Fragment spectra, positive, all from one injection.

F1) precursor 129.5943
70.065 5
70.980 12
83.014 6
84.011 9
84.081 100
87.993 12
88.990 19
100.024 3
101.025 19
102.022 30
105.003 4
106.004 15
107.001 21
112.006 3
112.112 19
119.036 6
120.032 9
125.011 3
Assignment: Formula: undetermined. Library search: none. RT 0.8 min.

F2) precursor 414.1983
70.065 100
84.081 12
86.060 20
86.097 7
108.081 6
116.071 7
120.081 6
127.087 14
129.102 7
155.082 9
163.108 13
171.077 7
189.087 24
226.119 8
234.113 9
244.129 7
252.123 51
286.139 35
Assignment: Main product ions: 286.139 C12H20N3O5+, 252.123 C13H18NO4+, 189.087 C7H13N2O4+, 127.087 C6H11N2O+, 86.060 C4H8NO+, 70.065 C4H8N+. Ion formula probably C17H28N5O7+. (p = 0.55). RT 1.2 min.

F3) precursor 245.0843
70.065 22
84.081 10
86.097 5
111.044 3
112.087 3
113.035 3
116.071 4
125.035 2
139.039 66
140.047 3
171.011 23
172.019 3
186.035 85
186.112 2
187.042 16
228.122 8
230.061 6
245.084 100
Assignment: Probably not a sample metabolite as such: calcium adduct ion, CaC13H17O2+. (p = 0.60). RT 1.2 min.

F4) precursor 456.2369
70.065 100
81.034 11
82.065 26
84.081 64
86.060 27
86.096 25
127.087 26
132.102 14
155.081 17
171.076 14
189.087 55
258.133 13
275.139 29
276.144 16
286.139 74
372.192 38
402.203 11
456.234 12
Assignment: Fragments with one fitting formula: 86.060 C4H8NO+, 84.081 C5H10N+, 70.065 C4H8N+. Tentative formulas, best first: C25H31N5NaO2+, score 0.10. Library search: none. RT 1.2 min.

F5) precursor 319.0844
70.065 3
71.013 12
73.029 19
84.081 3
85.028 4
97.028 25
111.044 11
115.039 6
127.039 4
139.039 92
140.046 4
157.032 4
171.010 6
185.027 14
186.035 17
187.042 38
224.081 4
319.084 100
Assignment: Losses from the precursor: C5H8O4 to 187.042. Fragments with one fitting formula: 139.039 C7H7O3+, 97.028 C5H5O2+, 73.029 C3H5O2+. Tentative formulas, best first: C15H16N2O4P+, score 0.51; C13H19O7S+, score 0.41. If right, neutral C15H15N2O4P, [M+H]+. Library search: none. RT 1.9 min.

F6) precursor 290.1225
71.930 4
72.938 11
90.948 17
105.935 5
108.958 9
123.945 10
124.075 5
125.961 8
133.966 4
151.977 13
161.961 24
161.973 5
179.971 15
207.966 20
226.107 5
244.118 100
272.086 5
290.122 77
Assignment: Losses from the precursor: CH2O2 to 244.118. Tentative formulas, best first: C12H20NO7+, score 0.35. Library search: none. RT 2.3 min.

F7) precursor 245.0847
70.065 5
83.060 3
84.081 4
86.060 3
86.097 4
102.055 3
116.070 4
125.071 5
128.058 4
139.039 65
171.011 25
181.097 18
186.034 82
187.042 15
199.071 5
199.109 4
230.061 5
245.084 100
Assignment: Probably not a sample metabolite as such: calcium adduct ion, CaC13H17O2+. (p = 0.60). RT 2.9 min.

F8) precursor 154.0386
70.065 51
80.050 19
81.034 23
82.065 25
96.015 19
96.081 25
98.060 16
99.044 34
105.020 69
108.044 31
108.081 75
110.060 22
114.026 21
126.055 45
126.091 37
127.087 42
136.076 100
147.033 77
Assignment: Fragments with one fitting formula: 108.044 C6H6NO+, 81.034 C5H5O+, 80.050 C5H6N+. Formula: undetermined. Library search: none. RT 3.0 min.

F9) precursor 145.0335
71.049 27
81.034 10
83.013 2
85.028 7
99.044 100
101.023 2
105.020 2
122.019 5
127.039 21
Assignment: Fragments with one fitting formula: 99.044 C5H7O2+, 81.034 C5H5O+, 71.049 C4H7O+. Formula: undetermined. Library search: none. RT 3.0 min.

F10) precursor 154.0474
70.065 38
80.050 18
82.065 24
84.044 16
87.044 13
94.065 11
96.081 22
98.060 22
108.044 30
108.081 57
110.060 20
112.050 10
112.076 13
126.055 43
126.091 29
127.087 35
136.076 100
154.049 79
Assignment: Ion C7H8NO3+, likely [M+H]+ of C7H7NO3; structure open. RT 3.0 min.

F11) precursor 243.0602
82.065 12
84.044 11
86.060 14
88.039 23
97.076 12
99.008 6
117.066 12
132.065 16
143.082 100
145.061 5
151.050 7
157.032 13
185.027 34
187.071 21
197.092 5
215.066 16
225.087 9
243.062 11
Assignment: Losses from the precursor: CO to 215.066. Fragments with one fitting formula: 143.082 C6H11N2O2+, 132.065 C5H10NO3+, 88.039 C3H6NO2+. Formula: undetermined. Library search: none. RT 3.0 min.

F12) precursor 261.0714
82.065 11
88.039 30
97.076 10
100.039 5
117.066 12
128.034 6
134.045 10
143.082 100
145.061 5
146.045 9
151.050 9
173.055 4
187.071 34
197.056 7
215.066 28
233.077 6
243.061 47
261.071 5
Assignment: Losses from the precursor: H2O to 243.061, CH2O2 to 215.066, C2H2O3 to 187.071. Peaks explained: 243.061 C9H11N2O6+, 187.071 C7H11N2O4+, 143.082 C6H11N2O2+, 88.039 C3H6NO2+. Tentatively Anhydroaspergillomarasmine B, O=C(O)CC(C(=O)O)N1CC(C(=O)O)NCC1=O or a related isomer (C9H12N2O7, [M+H]+). (p = 0.53). RT 3.0 min.
Possible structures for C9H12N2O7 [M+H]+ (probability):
- Anhydroaspergillomarasmine B, O=C(O)CC(C(=O)O)N1CC(C(=O)O)NCC1=O: 53%
- not listed: 47%

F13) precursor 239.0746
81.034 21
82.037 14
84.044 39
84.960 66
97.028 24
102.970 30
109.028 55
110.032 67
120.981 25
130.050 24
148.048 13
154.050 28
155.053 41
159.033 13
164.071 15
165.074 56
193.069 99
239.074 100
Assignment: Losses from the precursor: CH2O2 to 193.069, C2H2O3 to 165.074, C5H7NO3 to 110.032. The ion is C11H12NO5+. What was isolated is the M+1 isotope of that ion. RT 3.2 min.

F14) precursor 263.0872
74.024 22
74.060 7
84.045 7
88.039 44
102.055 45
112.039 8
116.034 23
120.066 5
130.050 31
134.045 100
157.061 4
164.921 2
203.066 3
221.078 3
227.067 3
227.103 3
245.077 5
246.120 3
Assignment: Losses from the precursor: C5H7NO3 to 134.045. [M+H]+ of C9H14N2O7; best candidate, uncertain: Glutamylaspartate, NC(CCC(=O)NC(CC(=O)O)C(=O)O)C(=O)O. (p = 0.63). RT 3.7 min.
Possible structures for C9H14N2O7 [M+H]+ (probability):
- Glutamylaspartate, NC(CCC(=O)NC(CC(=O)O)C(=O)O)C(=O)O: 63%
- not listed: 37%

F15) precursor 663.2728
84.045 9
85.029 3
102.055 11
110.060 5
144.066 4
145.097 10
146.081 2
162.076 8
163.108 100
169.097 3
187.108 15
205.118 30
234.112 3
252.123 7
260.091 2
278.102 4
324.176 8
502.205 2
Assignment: Fragments with one fitting formula: 163.108 C6H15N2O3+, 145.097 C6H13N2O2+, 102.055 C4H8NO2+. Tentative formulas, best first: C27H43N4O15+, score 0.20. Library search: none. RT 3.9 min.

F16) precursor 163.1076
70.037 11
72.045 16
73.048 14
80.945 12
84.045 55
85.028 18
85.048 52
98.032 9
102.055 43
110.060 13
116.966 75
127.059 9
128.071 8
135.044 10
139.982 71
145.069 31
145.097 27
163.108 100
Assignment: Losses from the precursor: H2O to 145.097, H2O + NH3 to 128.071, C3H9NO2 to 72.045. Peaks explained: 145.097 C6H13N2O2+, 110.060 C6H8NO+, 102.055 C4H8NO2+, 85.028 C4H5O2+, 84.045 C4H6NO+, 72.045 C3H6NO+. Ion C6H15N2O3+, likely [M+H]+ of C6H14N2O3; structure open. RT 4.0 min.

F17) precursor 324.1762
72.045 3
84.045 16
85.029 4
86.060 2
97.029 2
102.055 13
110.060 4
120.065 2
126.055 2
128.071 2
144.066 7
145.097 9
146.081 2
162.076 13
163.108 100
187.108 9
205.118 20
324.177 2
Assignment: Ion C12H26N3O7+, likely [M+H]+ of C12H25N3O7; structure open. Likely class: Organooxygen compounds. (p = 0.98). RT 4.0 min.
Possible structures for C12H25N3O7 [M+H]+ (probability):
- 4-O-(6-Amino-6-deoxy-glucopyranosyl)-2-deoxy-streptamine, NCC1OC(OC2C(N)CC(N)C(O)C2O)C(O)C(O)C1O: 27%
- Paromamine, NC1CC(N)C(OC2OC(CO)C(O)C(O)C2N)C(O)C1O: 21%
- Tobramycin, fragment AB or degraded, NC1CC(N)C(OC2OC(CO)C(O)C(N)C2O)C(O)C1O: 10%
- not listed: 42%

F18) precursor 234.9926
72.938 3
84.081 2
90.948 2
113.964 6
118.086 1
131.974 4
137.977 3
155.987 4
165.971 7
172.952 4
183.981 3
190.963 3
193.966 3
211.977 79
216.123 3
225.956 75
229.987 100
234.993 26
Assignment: Likely inorganic or metal-containing ion. (p = 0.80). RT 4.4 min.

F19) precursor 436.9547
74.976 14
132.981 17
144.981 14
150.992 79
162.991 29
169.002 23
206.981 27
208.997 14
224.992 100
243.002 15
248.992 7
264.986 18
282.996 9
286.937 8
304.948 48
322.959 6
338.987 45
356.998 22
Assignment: Losses from the precursor: SO3 to 356.998. Formula: undetermined. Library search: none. RT 5.0 min.

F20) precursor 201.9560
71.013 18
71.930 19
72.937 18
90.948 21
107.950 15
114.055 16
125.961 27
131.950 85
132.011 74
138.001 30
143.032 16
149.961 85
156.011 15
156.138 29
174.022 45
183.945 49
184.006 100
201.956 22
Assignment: Losses from the precursor: H2O to 183.945. Formula: undetermined. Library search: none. RT 5.0 min.

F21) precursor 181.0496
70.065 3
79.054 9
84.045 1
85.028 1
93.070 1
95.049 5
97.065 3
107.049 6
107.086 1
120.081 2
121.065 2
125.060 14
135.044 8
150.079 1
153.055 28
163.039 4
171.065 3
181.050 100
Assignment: Losses from the precursor: CO to 153.055, CH2O2 to 135.044, C2H2O3 to 107.049, C3H2O3 to 95.049. Fragments with one fitting formula: 153.055 C8H9O3+, 125.060 C7H9O2+, 79.054 C6H7+. Formula: undetermined. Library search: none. RT 5.9 min.

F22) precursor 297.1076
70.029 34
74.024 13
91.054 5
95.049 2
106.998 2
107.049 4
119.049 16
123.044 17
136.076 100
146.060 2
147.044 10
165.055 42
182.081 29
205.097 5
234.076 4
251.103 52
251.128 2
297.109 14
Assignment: Losses from the precursor: CH2O2 to 251.103. [M+H]+ of C13H16N2O6; best candidate, uncertain: NC(CC(=O)NC(Cc1ccc(O)cc1)C(=O)O)C(=O)O. (p = 0.61). RT 6.0 min.
Possible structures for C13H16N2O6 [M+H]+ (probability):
- NC(CC(=O)NC(Cc1ccc(O)cc1)C(=O)O)C(=O)O: 61%
- Aspartyltyrosine, NC(CC(=O)O)C(=O)NC(Cc1ccc(O)cc1)C(=O)O: 9%
- not listed: 30%

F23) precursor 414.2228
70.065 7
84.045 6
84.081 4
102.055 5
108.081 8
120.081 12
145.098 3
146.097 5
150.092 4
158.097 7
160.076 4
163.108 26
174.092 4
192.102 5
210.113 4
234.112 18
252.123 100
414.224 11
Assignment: Main product ions: 252.123 C13H18NO4+, 163.108 C6H15N2O3+. Ion formula probably C19H32N3O7+. (p = 0.59). RT 6.3 min.

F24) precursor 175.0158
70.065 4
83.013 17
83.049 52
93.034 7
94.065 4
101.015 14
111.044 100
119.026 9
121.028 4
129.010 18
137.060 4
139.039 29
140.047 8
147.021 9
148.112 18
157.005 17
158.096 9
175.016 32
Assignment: Losses from the precursor: H2O to 157.005, CH2O2 to 129.010. Ion formula probably C8H8KO2+. This ion alone may not settle the call. (p = 0.81). RT 7.4 min.

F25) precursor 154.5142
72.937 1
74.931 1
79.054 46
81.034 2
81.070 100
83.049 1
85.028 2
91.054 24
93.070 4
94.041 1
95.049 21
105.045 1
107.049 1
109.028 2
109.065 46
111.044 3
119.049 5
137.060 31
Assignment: Formula: undetermined. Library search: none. RT 7.4 min.

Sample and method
Source: Penicillium
Mass spectrometer: Q Exactive
Material: fungal Filtrate
Extract: methanol-water (1:1)
Method: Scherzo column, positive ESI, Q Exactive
Data set: Tomato Endophyte Positive Mode
